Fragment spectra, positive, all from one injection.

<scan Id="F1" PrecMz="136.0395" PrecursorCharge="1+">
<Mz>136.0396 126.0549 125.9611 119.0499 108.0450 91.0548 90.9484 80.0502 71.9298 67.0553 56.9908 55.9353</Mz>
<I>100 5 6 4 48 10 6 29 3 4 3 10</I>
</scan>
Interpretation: [M+H-H2O]+ of C7H7NO3, probably 5-Aminosalicylic acid, Nc1ccc(O)c(C(=O)O)c1. Class: Benzene and substituted derivatives. Eluted at 48 s.
Peak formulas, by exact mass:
  80.0502 = C5H6N+ (C2O2 lost)
  108.0450 = C6H6NO+ (CO lost)
  136.0396 = C7H6NO2+ precursor
Ranked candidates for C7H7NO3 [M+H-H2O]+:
  87% 5-Aminosalicylic acid, Nc1ccc(O)c(C(=O)O)c1
  13% other

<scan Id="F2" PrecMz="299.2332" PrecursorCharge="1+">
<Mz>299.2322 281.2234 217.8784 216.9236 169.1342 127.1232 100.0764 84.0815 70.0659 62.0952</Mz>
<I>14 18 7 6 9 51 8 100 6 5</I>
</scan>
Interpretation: A weak lead: FA 10:1 amide of lysine, C16H30N2O3, [M+H]+. Eluted at 48 s.
Peak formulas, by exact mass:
  70.0659 = C4H8N+
  84.0815 = C5H10N+
  100.0764 = C5H10NO+ (C11H21NO2 lost)
  127.1232 = C7H15N2+ (C9H16O3 lost)
  169.1342 = C9H17N2O+ (C7H14O2 lost)
  281.2234 = C16H29N2O2+ (H2O lost)
  299.2322 = C16H31N2O3+ precursor

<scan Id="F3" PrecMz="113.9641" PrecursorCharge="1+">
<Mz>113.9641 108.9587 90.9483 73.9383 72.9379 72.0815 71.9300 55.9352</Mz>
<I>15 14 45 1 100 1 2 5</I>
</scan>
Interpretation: Reads as iron adduct ion (FeC2H4NO+). Eluted at 49 s.

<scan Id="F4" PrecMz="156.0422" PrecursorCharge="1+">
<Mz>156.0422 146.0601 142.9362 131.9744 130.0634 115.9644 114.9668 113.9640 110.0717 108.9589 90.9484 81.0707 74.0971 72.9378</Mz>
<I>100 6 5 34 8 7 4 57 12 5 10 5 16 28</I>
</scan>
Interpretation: No formula scored well. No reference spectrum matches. Eluted at 65 s.

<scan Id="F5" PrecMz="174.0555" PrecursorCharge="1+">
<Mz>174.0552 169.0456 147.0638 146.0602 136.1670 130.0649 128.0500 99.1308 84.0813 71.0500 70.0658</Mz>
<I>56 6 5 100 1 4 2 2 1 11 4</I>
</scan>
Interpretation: Tentatively 2-quinolinecarboxylic acid, O=C(O)c1ccc2ccccc2n1 (C10H7NO2, [M+H]+). Eluted at 65 s.
Peak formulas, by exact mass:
  130.0649 = C9H8N+ (CO2 lost)
  146.0602 = C9H8NO+ (CO lost)
  174.0552 = C10H8NO2+ precursor
Ranked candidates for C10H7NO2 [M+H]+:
  62% 2-quinolinecarboxylic acid, O=C(O)c1ccc2ccccc2n1
  38% other

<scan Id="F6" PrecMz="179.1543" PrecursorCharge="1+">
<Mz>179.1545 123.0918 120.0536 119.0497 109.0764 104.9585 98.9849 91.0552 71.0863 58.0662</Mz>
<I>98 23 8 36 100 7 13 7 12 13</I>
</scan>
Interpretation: Likely formula C11H18N2 ([M+H]+, ion C11H19N2+). Eluted at 67 s.
Peak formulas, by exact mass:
  58.0662 = C3H8N+ (C8H11N lost)
  71.0863 = C5H11+ (C6H8N2 lost)
  91.0552 = C7H7+ (C4H12N2 lost)
  109.0764 = C6H9N2+ (C5H10 lost)
  123.0918 = C7H11N2+ (C4H8 lost)
  179.1545 = C11H19N2+ precursor
Ranked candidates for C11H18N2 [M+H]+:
  9% 4-N-pentan-2-ylbenzene-1,4-diamine, CCCC(C)Nc1ccc(N)cc1
  4% 2-N-pentan-2-ylbenzene-1,2-diamine, CCCC(C)Nc1ccccc1N
  87% other

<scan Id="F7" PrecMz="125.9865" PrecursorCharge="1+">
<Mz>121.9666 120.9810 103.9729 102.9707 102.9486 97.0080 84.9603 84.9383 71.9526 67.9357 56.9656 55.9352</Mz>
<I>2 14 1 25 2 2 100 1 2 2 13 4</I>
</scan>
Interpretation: Reads as calcium adduct ion (CaC3H4NO2+). Eluted at 68 s.

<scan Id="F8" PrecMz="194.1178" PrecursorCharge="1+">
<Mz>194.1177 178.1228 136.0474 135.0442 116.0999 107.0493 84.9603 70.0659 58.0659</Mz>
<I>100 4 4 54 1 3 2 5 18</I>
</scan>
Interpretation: Tentatively (4-carboxyphenyl)methyl-trimethylazanium, C[N+](C)(C)Cc1ccc(C(=O)O)cc1 (C11H16NO2, [M]+). Eluted at 69 s.
Peak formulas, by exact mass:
  58.0659 = C3H8N+ (C8H8O2 lost)
  70.0659 = C4H8N+ (C7H8O2 lost)
  107.0493 = C7H7O+ (C4H9NO lost)
  135.0442 = C8H7O2+ (C3H9N lost)
  194.1177 = C11H16NO2+ precursor
Ranked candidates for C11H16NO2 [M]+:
  57% (4-carboxyphenyl)methyl-trimethylazanium, C[N+](C)(C)Cc1ccc(C(=O)O)cc1
  6% (3-carboxyphenyl)methyl-trimethylazanium, C[N+](C)(C)Cc1cccc(C(=O)O)c1
  37% other

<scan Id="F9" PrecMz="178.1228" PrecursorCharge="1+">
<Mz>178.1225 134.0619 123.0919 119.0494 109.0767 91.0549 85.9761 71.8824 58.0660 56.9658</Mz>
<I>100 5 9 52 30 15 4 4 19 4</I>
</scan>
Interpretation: Likely formula C11H15NO ([M+H]+, ion C11H16NO+). A better scan would help confirm this. Eluted at 74 s.
Peak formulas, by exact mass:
  58.0660 = C3H8N+ (C8H8O lost)
  91.0549 = C7H7+ (C4H9NO lost)
  119.0494 = C8H7O+ (C3H9N lost)
  178.1225 = C11H16NO+ precursor

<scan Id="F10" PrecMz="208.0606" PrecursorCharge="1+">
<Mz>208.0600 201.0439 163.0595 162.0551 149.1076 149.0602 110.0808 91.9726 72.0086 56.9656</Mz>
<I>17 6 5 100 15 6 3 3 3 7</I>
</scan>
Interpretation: Likely formula C10H9NO4 ([M+H]+, ion C10H10NO4+). Eluted at 83 s.
Peak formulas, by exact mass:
  149.0602 = C9H9O2+ (CHNO2 lost)
  162.0551 = C9H8NO2+ (CH2O2 lost)
  208.0600 = C10H10NO4+ precursor
Ranked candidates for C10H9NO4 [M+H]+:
  7% JS-1, O=C(O)C1Cc2cc(O)c(O)cc2C=N1
  6% O=C1NC(C(=O)O)Cc2ccc(O)cc21
  3% 2-(5,6-dihydroxy-1H-indol-3-yl)acetic acid, O=C(O)Cc1c[nH]c2cc(O)c(O)cc12
  84% other

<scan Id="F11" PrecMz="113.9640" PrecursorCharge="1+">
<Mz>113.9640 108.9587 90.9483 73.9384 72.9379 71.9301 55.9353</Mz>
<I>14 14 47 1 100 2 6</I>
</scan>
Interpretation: Reads as iron adduct ion (FeC2H4NO+). Eluted at 89 s.

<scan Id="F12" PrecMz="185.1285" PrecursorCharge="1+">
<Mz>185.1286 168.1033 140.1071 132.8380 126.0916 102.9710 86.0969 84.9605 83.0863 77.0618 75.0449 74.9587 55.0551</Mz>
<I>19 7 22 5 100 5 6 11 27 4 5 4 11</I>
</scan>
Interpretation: Likely formula C9H16N2O2 ([M+H]+, ion C9H17N2O2+). Eluted at 96 s.
Peak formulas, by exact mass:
  55.0551 = C4H7+ (C5H10N2O2 lost)
  75.0449 = C3H7O2+ (C6H10N2 lost)
  83.0863 = C6H11+ (C3H6N2O2 lost)
  86.0969 = C5H12N+ (C4H5NO2 lost)
  126.0916 = C7H12NO+ (C2H5NO lost)
  140.1071 = C8H14NO+ (CH3NO lost)
  168.1033 = C9H14NO2+ (NH3 lost)
  185.1286 = C9H17N2O2+ precursor

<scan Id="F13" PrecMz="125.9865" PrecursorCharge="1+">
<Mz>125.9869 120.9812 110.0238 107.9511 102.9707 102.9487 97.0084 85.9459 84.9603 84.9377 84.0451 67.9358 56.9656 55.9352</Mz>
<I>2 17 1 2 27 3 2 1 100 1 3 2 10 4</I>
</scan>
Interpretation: Reads as calcium adduct ion (CaC3H4NO2+). Eluted at 98 s.

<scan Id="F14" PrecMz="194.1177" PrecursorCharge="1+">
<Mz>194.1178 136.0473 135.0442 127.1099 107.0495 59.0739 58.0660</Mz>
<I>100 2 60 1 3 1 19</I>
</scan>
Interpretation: Tentatively (4-carboxyphenyl)methyl-trimethylazanium, C[N+](C)(C)Cc1ccc(C(=O)O)cc1 (C11H16NO2, [M]+). Eluted at 99 s.
Peak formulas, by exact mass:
  58.0660 = C3H8N+ (C8H8O2 lost)
  107.0495 = C7H7O+ (C4H9NO lost)
  135.0442 = C8H7O2+ (C3H9N lost)
  194.1178 = C11H16NO2+ precursor
Ranked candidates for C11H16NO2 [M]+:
  58% (4-carboxyphenyl)methyl-trimethylazanium, C[N+](C)(C)Cc1ccc(C(=O)O)cc1
  6% (3-carboxyphenyl)methyl-trimethylazanium, C[N+](C)(C)Cc1cccc(C(=O)O)c1
  36% other

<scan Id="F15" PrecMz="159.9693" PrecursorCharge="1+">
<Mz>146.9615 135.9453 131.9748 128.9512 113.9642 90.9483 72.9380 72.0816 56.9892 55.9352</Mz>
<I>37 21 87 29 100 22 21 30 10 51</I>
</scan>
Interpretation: Reads as inorganic or metal-containing ion. Eluted at 116 s.

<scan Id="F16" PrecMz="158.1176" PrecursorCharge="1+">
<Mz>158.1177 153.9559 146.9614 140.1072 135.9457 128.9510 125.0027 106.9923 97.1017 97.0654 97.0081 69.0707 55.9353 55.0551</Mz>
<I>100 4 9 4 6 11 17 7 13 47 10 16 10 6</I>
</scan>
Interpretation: Ion formula C8H16NO2+; adduct and structure open. A better scan would help confirm this. Eluted at 118 s.
Peak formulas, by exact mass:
  55.0551 = C4H7+ (C4H9NO2 lost)
  69.0707 = C5H9+ (C3H7NO2 lost)
  97.0654 = C6H9O+ (C2H7NO lost)
  97.1017 = C7H13+ (CH3NO2 lost)
  140.1072 = C8H14NO+ (H2O lost)
  158.1177 = C8H16NO2+ precursor

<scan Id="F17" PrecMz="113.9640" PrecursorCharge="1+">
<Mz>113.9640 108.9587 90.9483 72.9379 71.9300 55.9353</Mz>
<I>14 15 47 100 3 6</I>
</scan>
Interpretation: Reads as iron adduct ion (FeC2H4NO+). Eluted at 120 s.

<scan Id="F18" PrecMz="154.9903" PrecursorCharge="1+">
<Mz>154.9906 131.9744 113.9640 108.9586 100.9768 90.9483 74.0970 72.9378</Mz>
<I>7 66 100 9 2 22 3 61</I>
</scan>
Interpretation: Reads as inorganic or metal-containing ion. Eluted at 120 s.

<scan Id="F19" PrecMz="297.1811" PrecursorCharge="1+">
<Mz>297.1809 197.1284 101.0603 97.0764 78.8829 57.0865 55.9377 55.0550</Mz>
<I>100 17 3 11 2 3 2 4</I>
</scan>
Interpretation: Ion formula probably C15H25N2O4+. Eluted at 121 s.
Peak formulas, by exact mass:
  55.0550 = C4H7+
  97.0764 = C5H9N2+
  101.0603 = C5H9O2+ (C10H16N2O2 lost)
  197.1284 = C10H17N2O2+ (C5H8O2 lost)
  297.1809 = C15H25N2O4+ precursor

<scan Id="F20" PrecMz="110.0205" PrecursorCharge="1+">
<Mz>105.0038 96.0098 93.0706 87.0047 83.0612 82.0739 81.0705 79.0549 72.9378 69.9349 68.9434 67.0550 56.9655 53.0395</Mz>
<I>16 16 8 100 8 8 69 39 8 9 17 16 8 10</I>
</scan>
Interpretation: Reads as magnesium adduct ion (MgC2H4N3O+). A better scan would help confirm this. Eluted at 126 s.

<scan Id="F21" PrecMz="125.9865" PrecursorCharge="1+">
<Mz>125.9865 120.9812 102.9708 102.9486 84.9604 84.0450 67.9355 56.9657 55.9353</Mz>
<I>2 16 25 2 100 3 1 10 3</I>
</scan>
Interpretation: Reads as calcium adduct ion (CaC3H4NO2+). Eluted at 129 s.

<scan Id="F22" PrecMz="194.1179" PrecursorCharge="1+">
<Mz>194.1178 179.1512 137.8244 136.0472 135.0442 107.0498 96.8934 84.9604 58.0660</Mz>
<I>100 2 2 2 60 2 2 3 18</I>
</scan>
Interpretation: Tentatively (4-carboxyphenyl)methyl-trimethylazanium, C[N+](C)(C)Cc1ccc(C(=O)O)cc1 (C11H16NO2, [M]+). Eluted at 130 s.
Peak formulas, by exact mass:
  58.0660 = C3H8N+ (C8H8O2 lost)
  135.0442 = C8H7O2+ (C3H9N lost)
  194.1178 = C11H16NO2+ precursor
Ranked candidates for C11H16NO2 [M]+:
  57% (4-carboxyphenyl)methyl-trimethylazanium, C[N+](C)(C)Cc1ccc(C(=O)O)cc1
  6% (3-carboxyphenyl)methyl-trimethylazanium, C[N+](C)(C)Cc1cccc(C(=O)O)c1
  37% other

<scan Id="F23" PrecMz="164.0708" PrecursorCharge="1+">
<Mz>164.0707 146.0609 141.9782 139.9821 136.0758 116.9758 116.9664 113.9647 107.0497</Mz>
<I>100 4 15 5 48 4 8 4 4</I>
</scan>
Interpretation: Likely formula C9H9NO2 ([M+H]+, ion C9H10NO2+). A better scan would help confirm this. Eluted at 133 s.
Peak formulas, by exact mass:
  107.0497 = C7H7O+ (C2H3NO lost)
  136.0758 = C8H10NO+ (CO lost)
  146.0609 = C9H8NO+ (H2O lost)
  164.0707 = C9H10NO2+ precursor
Ranked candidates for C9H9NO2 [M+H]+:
  16% N-[(3Z)-3-ethylidene-6-oxocyclohexa-1,4-dien-1-yl]formamide, CC=C1C=CC(=O)C(NC=O)=C1
  5% O=CNC=Cc1ccc(O)cc1
  3% 2-methyl-3a,7a-dihydroisoindole-1,3-dione, CN1C(=O)C2C=CC=CC2C1=O
  3% N-[(E)-2-(3-hydroxyphenyl)ethenyl]formamide, O=CNC=Cc1cccc(O)c1
  73% other

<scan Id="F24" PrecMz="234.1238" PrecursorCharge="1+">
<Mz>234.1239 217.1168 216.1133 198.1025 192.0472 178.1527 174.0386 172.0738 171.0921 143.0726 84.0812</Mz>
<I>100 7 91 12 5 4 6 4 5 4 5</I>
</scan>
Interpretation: Ion formula probably C12H16N3O2+. Eluted at 135 s.
Peak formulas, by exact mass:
  84.0812 = C5H10N+ (C7H6N2O2 lost)
  171.0921 = C11H11N2+ (CH5NO2 lost)
  198.1025 = C12H12N3+ (2 H2O lost)
  216.1133 = C12H14N3O+ (H2O lost)
  234.1239 = C12H16N3O2+ precursor

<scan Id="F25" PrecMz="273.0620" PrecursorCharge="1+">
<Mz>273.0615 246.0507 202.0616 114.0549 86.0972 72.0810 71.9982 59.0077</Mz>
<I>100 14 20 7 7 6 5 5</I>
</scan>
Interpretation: Ion formula probably C12H9N4O4+. A better scan would help confirm this. Eluted at 135 s.
Peak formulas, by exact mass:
  202.0616 = C10H8N3O2+ (C2HNO2 lost)
  246.0507 = C11H8N3O4+ (HCN lost)
  273.0615 = C12H9N4O4+ precursor
Ranked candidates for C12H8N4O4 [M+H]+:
  7% 10-methyl-2,4-dioxobenzo[g]pteridine-7-carboxylic acid, Cn1c2nc(=O)[nH]c(=O)c-2nc2cc(C(=O)O)ccc21
  4% 8-methyl-2,4-dioxo-1H-benzo[g]pteridine-7-carboxylic acid, Cc1cc2nc3[nH]c(=O)[nH]c(=O)c3nc2cc1C(=O)O
  3% 7-methyl-2,4-dioxo-1H-benzo[g]pteridine-8-carboxylic acid, Cc1cc2nc3c(=O)[nH]c(=O)[nH]c3nc2cc1C(=O)O
  86% other

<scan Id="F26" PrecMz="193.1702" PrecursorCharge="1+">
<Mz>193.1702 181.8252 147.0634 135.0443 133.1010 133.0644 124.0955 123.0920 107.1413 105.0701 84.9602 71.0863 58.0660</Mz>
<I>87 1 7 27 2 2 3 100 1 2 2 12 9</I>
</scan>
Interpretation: Ion formula probably C12H21N2+. Eluted at 135 s.
Peak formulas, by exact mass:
  58.0660 = C3H8N+ (C9H13N lost)
  71.0863 = C5H11+ (C7H10N2 lost)
  123.0920 = C7H11N2+ (C5H10 lost)
  193.1702 = C12H21N2+ precursor

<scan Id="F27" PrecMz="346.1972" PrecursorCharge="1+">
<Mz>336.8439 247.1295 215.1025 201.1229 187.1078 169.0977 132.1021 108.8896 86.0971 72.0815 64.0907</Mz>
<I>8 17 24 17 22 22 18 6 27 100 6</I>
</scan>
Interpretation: Tentatively Val-Asp-Ile, CCC(C)C(NC(=O)C(CC(=O)O)NC(=O)C(N)C(C)C)C(=O)O or a related isomer (C15H27N3O6, [M+H]+). Class: Polypeptides. Eluted at 136 s.
Peak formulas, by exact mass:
  72.0815 = C4H10N+
  86.0971 = C5H12N+
  132.1021 = C6H14NO2+
  169.0977 = C8H13N2O2+ (C7H15NO4 lost)
  187.1078 = C8H15N2O3+ (C7H13NO3 lost)
  215.1025 = C9H15N2O4+ (C6H13NO2 lost)
  247.1295 = C10H19N2O5+ (C5H9NO lost)
Ranked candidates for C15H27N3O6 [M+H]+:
  15% Val-Asp-Ile, CCC(C)C(NC(=O)C(CC(=O)O)NC(=O)C(N)C(C)C)C(=O)O
  6% Val-Asp-Leu, CC(C)CC(NC(=O)C(CC(=O)O)NC(=O)C(N)C(C)C)C(=O)O
  79% other

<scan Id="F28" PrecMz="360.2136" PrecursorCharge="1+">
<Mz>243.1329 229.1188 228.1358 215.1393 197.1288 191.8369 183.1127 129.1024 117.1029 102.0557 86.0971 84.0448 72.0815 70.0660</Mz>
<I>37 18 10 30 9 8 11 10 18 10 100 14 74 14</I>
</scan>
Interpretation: Tentatively Ile-Glu-Val, CCC(C)C(N)C(=O)NC(CCC(=O)O)C(=O)NC(C(=O)O)C(C)C or a related isomer (C16H29N3O6, [M+H]+). Eluted at 137 s.
Peak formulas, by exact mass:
  70.0660 = C4H8N+
  72.0815 = C4H10N+
  84.0448 = C4H6NO+
  86.0971 = C5H12N+
  102.0557 = C4H8NO2+
  117.1029 = C5H13N2O+
  129.1024 = C6H13N2O+
  183.1127 = C9H15N2O2+ (C7H15NO4 lost)
  197.1288 = C10H17N2O2+ (C6H13NO4 lost)
  215.1393 = C10H19N2O3+ (C6H11NO3 lost)
  228.1358 = C10H18N3O3+ (C6H12O3 lost)
  229.1188 = C10H17N2O4+ (C6H13NO2 lost)
Ranked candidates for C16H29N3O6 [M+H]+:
  43% Ile-Glu-Val, CCC(C)C(N)C(=O)NC(CCC(=O)O)C(=O)NC(C(=O)O)C(C)C
  9% Leu-Glu-Val, CC(C)CC(N)C(=O)NC(CCC(=O)O)C(=O)NC(C(=O)O)C(C)C
  48% other

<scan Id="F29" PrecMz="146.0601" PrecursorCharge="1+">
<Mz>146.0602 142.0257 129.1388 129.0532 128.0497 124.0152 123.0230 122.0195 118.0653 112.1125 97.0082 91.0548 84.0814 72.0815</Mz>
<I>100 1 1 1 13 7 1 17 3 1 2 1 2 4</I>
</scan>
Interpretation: Ion formula C9H8NO+; adduct and structure open. Eluted at 138 s.

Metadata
Sample origin: Rattus norvegicus
Mass spectrometer: Q Exactive
Preparation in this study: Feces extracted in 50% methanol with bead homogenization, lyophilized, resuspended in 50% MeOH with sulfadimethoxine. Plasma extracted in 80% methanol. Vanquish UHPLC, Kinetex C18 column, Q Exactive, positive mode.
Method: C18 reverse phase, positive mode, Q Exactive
Material: feces
Strain: Sprague Dawley
Latitude and longitude as deposited: 42.06 N, 87.67 W
Time: time point 4
Extract: methanol-water methanol-water (1:1)
Sleep: sleep deprivation
Treatment: control diet
Dataset: ONR Primary - Stool and Plasma
